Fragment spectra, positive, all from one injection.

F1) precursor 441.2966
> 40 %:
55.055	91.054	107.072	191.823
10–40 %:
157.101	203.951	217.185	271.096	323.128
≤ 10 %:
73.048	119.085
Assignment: C26H42NaO4+; most likely C26H42O4 as [M+Na]+. No structure assigned. Class: Benzene and substituted derivatives. This scan alone may not settle the call. Confidence 0.71. Eluted at 1052 s.
Candidates for C26H42O4 [M+Na]+, with the chance of each: 0.22 Diisononyl phthalate, CC(C)CCCCCCOC(=O)c1ccccc1C(=O)OCCCCCCC(C)C; 0.06 Bis(3,5,5-trimethylhexyl) phthalate, CC(CCOC(=O)c1ccccc1C(=O)OCCC(C)CC(C)(C)C)CC(C)(C)C; 0.72 something else
Annotated peaks: 55.055 = C4H7+; 91.054 = C7H7+; 119.085 = C9H11+; 157.101 = C12H13+; 271.096 = C14H16NaO4+

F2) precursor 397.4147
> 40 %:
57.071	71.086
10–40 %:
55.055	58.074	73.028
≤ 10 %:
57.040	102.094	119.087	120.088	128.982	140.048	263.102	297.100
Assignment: C25H53N2O+; most likely C25H52N2O as [M+H]+. No structure assigned. This scan alone may not settle the call. Confidence 0.91. Eluted at 1052 s.
Candidates for C25H52N2O [M+H]+, with the chance of each: 0.30 1,3-didodecylurea, CCCCCCCCCCCCNC(=O)NCCCCCCCCCCCC; 0.04 1,1,3-trioctylurea, CCCCCCCCNC(=O)N(CCCCCCCC)CCCCCCCC; 0.66 something else
Annotated peaks: 55.055 = C4H7+; 57.071 = C4H9+; 71.086 = C5H11+

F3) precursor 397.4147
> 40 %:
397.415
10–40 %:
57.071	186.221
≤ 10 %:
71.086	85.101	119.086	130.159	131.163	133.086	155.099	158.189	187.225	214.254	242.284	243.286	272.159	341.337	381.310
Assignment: C25H53N2O+; most likely C25H52N2O as [M+H]+. No structure assigned. This scan alone may not settle the call. Confidence 0.75. Eluted at 1052 s.
Candidates for C25H52N2O [M+H]+, with the chance of each: 0.15 1,3-didodecylurea, CCCCCCCCCCCCNC(=O)NCCCCCCCCCCCC; 0.85 something else
Annotated peaks: 71.086 = C5H11+; 85.101 = C6H13+; 119.086 = C9H11+; 130.159 = C8H20N+; 186.221 = C12H28N+; 214.254 = C14H32N+; 242.284 = C16H36N+; 397.415 = precursor

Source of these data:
Sample origin: Tolypocladium inflatum
Mass spectrometer: 6545 Q-TOF LC/MS
Preparation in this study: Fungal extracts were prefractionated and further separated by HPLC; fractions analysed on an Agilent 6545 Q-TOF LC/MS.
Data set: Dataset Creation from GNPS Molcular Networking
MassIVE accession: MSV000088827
